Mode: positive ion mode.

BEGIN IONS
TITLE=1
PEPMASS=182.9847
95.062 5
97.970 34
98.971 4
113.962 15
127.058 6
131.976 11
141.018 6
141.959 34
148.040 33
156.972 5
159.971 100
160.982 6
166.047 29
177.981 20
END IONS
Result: Likely inorganic or metal-containing ion. Estimated probability 0.80. Retention time: 41 s.

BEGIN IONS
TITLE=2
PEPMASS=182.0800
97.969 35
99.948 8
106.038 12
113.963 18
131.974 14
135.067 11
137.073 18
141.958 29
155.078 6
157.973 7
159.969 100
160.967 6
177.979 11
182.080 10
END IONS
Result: Likely inorganic or metal-containing ion. Estimated probability 0.80. Retention time: 55 s.

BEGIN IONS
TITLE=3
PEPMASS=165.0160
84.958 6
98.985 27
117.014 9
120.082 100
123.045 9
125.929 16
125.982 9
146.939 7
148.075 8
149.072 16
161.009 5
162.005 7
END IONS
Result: No annotation. Retention time: 49 s.

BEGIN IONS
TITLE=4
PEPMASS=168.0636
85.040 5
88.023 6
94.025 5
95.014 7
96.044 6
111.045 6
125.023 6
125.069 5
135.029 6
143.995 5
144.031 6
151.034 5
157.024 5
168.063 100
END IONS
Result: Ion formula C6H11NNaO3+; adduct and structure open. This ion alone may not settle the call. Retention time: 34 s.

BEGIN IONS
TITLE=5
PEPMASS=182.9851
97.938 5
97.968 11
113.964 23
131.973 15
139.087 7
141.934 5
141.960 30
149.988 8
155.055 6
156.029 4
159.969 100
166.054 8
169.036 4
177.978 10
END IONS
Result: Likely inorganic or metal-containing ion. Estimated probability 0.80. Retention time: 44 s.

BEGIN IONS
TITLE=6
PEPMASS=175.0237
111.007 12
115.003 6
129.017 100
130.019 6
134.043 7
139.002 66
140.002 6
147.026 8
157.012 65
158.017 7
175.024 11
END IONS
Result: Ion formula C6H7O6+; adduct and structure open. This scan alone may not settle the call. Estimated probability 0.98. Retention time: 25 s.
Annotated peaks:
175.024 = precursor
157.012 = C6H5O5+ (loss of H2O)
115.003 = C4H3O4+ (loss of C2H4O2)
111.007 = C5H3O3+ (loss of CH2O2 + H2O)

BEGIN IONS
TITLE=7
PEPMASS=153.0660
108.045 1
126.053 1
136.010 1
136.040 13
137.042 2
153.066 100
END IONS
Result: [M+H]+ of C7H8N2O2, probably N1-Methyl-4-pyridone-3-carboxamide, Cn1ccc(=O)c(C(N)=O)c1. Estimated probability 0.78. Retention time: 32 s.
Chance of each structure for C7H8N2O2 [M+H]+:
N1-Methyl-4-pyridone-3-carboxamide, Cn1ccc(=O)c(C(N)=O)c1, p=78%
not listed, p=22%
Annotated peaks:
153.066 = precursor
136.040 = C7H6NO2+ (loss of NH3)
108.045 = C6H6NO+ (loss of CH3NO)

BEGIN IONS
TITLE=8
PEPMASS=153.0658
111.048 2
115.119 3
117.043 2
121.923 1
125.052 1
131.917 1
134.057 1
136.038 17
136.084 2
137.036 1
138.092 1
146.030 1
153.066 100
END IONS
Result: Ion C7H9N2O2+, likely [M+H]+ of C7H8N2O2; structure open. Retention time: 25 s.

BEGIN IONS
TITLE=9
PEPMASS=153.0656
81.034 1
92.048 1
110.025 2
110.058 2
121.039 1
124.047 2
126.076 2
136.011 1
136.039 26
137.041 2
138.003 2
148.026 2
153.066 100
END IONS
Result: [M+H]+ of C7H8N2O2, probably N1-Methyl-4-pyridone-3-carboxamide, Cn1ccc(=O)c(C(N)=O)c1. This scan alone may not settle the call. Estimated probability 0.71. Retention time: 24 s.
Chance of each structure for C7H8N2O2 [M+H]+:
N1-Methyl-4-pyridone-3-carboxamide, Cn1ccc(=O)c(C(N)=O)c1, p=71%
not listed, p=29%
Annotated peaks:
153.066 = precursor
136.039 = C7H6NO2+ (loss of NH3)
110.025 = C5H4NO2+ (loss of C2H5N)
81.034 = C5H5O+ (loss of C2H4N2O)

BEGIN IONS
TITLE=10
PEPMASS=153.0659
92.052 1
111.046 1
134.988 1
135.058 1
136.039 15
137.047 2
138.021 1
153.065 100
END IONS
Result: Ion C7H9N2O2+, likely [M+H]+ of C7H8N2O2; structure open. This scan alone may not settle the call. Estimated probability 0.92. Retention time: 26 s.
Chance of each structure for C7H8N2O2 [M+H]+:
N1-Methyl-4-pyridone-3-carboxamide, Cn1ccc(=O)c(C(N)=O)c1, p=31%
not listed, p=69%
Annotated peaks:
153.065 = precursor
136.039 = C7H6NO2+ (loss of NH3)

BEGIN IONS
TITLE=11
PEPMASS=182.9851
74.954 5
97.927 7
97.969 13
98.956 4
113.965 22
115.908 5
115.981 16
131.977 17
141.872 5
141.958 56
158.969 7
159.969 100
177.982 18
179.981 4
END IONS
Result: Likely inorganic or metal-containing ion. Estimated probability 0.80. Retention time: 73 s.

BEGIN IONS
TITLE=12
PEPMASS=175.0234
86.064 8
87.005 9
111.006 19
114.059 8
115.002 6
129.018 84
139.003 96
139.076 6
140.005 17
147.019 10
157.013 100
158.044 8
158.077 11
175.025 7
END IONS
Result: Tentatively Citric acid, O=C(O)CC(O)(CC(=O)O)C(=O)O (C6H8O7, [M+H-H2O]+). This scan alone may not settle the call. Estimated probability 0.60. Retention time: 26 s.
Chance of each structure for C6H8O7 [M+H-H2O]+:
Citric acid, O=C(O)CC(O)(CC(=O)O)C(=O)O, p=60%
2-(dioxiran-3-ylmethyl)-2-hydroxybutanedioic acid, O=C(O)CC(O)(CC1OO1)C(=O)O, p=7%
2-[(3R)-3,5,5-trihydroxy-2-oxooxolan-3-yl]acetic acid, O=C(O)CC1(O)CC(O)(O)OC1=O, p=4%
not listed, p=29%
Annotated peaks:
175.025 = precursor
157.013 = C6H5O5+ (loss of H2O)
129.018 = C5H5O4+ (loss of CH2O2)
115.002 = C4H3O4+ (loss of C2H4O2)

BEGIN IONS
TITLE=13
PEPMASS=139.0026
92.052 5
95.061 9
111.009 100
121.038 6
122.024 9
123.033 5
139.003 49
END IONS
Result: Best ion formula, uncertain: C6H3O4+. This scan alone may not settle the call. Estimated probability 0.87. Retention time: 28 s.
Annotated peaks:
139.003 = precursor
111.009 = C5H3O3+ (loss of CO)

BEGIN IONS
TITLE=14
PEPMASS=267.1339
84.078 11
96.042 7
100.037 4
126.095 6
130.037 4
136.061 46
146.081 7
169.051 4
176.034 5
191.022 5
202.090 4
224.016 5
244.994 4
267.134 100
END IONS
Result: Low-mass fragments fit 146.081 C6H12NO3+. Formula candidates: C13H19N2O4+ (40% of fragment height). Retention time: 31 s.

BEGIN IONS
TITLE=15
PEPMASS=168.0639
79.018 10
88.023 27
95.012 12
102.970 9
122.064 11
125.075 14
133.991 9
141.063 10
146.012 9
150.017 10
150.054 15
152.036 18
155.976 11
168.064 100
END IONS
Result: Ion formula C6H11NNaO3+; adduct and structure open. This ion alone may not settle the call. Retention time: 32 s.

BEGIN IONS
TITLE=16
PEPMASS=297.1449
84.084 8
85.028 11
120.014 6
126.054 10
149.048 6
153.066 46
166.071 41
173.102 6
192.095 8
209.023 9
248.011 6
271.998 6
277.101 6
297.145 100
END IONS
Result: Low-mass fragments fit 173.102 C6H13N4O2+. Formula candidates: C14H21N2O5+ (42% of fragment height). Retention time: 39 s.

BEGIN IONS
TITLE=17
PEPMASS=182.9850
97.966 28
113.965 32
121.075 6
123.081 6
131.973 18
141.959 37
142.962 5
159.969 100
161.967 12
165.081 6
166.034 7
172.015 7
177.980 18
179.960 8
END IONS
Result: Likely inorganic or metal-containing ion. Estimated probability 0.80. Retention time: 43 s.

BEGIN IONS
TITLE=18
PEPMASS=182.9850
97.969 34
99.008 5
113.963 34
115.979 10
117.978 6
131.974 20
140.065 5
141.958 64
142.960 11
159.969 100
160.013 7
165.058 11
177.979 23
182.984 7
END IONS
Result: Likely inorganic or metal-containing ion. Estimated probability 0.80. Retention time: 74 s.

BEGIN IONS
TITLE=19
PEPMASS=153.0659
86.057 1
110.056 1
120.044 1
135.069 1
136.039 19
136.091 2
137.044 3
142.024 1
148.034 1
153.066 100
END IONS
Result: [M+H]+ of C7H8N2O2, probably N1-Methyl-4-pyridone-3-carboxamide, Cn1ccc(=O)c(C(N)=O)c1. This scan alone may not settle the call. Estimated probability 0.73. Retention time: 27 s.
Chance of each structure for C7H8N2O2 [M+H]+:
N1-Methyl-4-pyridone-3-carboxamide, Cn1ccc(=O)c(C(N)=O)c1, p=73%
not listed, p=27%
Annotated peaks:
153.066 = precursor
136.039 = C7H6NO2+ (loss of NH3)

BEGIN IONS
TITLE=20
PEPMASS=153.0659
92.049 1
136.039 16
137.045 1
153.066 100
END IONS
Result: [M+H]+ of C7H8N2O2, probably N1-Methyl-4-pyridone-3-carboxamide, Cn1ccc(=O)c(C(N)=O)c1. Estimated probability 0.79. Retention time: 34 s.
Chance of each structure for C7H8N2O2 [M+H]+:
N1-Methyl-4-pyridone-3-carboxamide, Cn1ccc(=O)c(C(N)=O)c1, p=79%
not listed, p=21%
Annotated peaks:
153.066 = precursor
136.039 = C7H6NO2+ (loss of NH3)
92.049 = C6H6N+ (loss of CH3NO2)

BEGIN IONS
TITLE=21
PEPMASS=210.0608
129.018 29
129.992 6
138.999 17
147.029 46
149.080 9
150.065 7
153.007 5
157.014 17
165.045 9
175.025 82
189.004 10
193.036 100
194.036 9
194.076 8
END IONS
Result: Ion formula C6H12NO7+; adduct and structure open. This scan alone may not settle the call. Estimated probability 0.96. Retention time: 23 s.
Annotated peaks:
193.036 = C6H9O7+ (loss of NH3)
175.025 = C6H7O6+ (loss of H2O + NH3)
157.014 = C6H5O5+ (loss of 2 H2O + NH3)
147.029 = C5H7O5+ (loss of CH5NO2)
129.018 = C5H5O4+ (loss of CH7NO3)

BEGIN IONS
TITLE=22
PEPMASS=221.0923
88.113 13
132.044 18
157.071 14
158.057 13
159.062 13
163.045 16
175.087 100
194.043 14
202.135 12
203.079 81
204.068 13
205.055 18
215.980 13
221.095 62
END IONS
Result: Losses from the precursor: CH2O2 to 175.087. Retention time: 35 s.

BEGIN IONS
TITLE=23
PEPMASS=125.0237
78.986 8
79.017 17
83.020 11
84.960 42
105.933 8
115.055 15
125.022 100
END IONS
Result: Best ion formula, uncertain: C6H5O3+. Retention time: 53 s.

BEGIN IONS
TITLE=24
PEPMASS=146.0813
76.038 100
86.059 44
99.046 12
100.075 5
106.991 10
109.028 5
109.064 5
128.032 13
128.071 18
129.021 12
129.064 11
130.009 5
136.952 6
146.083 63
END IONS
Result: Ion C6H12NO3+, likely [M+H]+ of C6H11NO3; structure open. This scan alone may not settle the call. Estimated probability 0.91. Retention time: 32 s.
Chance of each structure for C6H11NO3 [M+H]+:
N-Isobutyrylglycine, CC(C)C(=O)NCC(=O)O, p=8%
N-butyrylglycine, CCCC(=O)NCC(=O)O, p=7%
not listed, p=85%
Annotated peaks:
146.083 = precursor
128.071 = C6H10NO2+ (loss of H2O)
100.075 = C5H10NO+ (loss of CH2O2)
86.059 = C4H8NO+ (loss of C2H4O2)
76.038 = C2H6NO2+ (loss of C4H6O)

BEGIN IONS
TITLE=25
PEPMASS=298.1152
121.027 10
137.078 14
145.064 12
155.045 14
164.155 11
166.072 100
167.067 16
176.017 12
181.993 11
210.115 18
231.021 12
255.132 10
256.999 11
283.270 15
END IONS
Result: Best ion formula, uncertain: C11H16N5O5+. Estimated probability 0.69. Retention time: 56 s.
Annotated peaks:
167.067 = C4H11N2O5+
166.072 = C6H8N5O+
155.045 = C6H7N2O3+

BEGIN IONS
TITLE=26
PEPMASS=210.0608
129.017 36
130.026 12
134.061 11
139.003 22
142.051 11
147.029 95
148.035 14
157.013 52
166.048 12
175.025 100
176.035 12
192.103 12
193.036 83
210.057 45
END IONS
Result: [M+NH4]+ of C6H8O7, probably Citric acid, O=C(O)CC(O)(CC(=O)O)C(=O)O. Class: Carboxylic acids and derivatives. Estimated probability 0.77. Retention time: 22 s.
Chance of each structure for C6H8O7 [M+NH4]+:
Citric acid, O=C(O)CC(O)(CC(=O)O)C(=O)O, p=77%
Isocitric acid, O=C(O)CC(C(=O)O)C(O)C(=O)O, p=3%
not listed, p=20%
Annotated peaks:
193.036 = C6H9O7+ (loss of NH3)
175.025 = C6H7O6+ (loss of H2O + NH3)
157.013 = C6H5O5+ (loss of 2 H2O + NH3)
147.029 = C5H7O5+ (loss of CH5NO2)

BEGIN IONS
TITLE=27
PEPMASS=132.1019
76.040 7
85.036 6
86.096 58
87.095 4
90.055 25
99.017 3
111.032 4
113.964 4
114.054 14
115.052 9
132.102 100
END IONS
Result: Ion C6H14NO2+, likely [M+H]+ of C6H13NO2; structure open. This scan alone may not settle the call. Estimated probability 0.89. Retention time: 27 s.
Annotated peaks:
132.102 = precursor
90.055 = C3H8NO2+ (loss of C3H6)
86.096 = C5H12N+ (loss of CH2O2)
76.040 = C2H6NO2+ (loss of C4H8)

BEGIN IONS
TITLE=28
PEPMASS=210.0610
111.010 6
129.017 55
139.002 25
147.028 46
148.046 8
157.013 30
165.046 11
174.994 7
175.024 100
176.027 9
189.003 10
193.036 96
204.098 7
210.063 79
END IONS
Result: [M+NH4]+ of C6H8O7, probably Citric acid, O=C(O)CC(O)(CC(=O)O)C(=O)O. Estimated probability 0.79. Retention time: 25 s.
Chance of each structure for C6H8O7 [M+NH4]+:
Citric acid, O=C(O)CC(O)(CC(=O)O)C(=O)O, p=79%
Isocitric acid, O=C(O)CC(C(=O)O)C(O)C(=O)O, p=3%
not listed, p=18%
Annotated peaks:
210.063 = precursor
193.036 = C6H9O7+ (loss of NH3)
175.024 = C6H7O6+ (loss of H2O + NH3)
157.013 = C6H5O5+ (loss of 2 H2O + NH3)
147.028 = C5H7O5+ (loss of CH5NO2)
129.017 = C5H5O4+ (loss of CH7NO3)

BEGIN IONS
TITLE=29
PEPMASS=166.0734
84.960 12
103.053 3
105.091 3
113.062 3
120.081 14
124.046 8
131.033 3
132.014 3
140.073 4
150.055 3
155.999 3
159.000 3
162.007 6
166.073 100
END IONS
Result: Low-mass fragments fit 105.091 C5H13O2+. Retention time: 26 s.

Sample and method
Species: Mus musculus
Mass spectrometer: Bruker impact HD (Q-TOF)
Sample metadata: time: embryonic day 17.5; material: urine
Dataset: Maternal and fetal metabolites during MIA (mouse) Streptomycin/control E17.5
Tags: microbiome, fetomaternal, pregnancy, antibiotics
MassIVE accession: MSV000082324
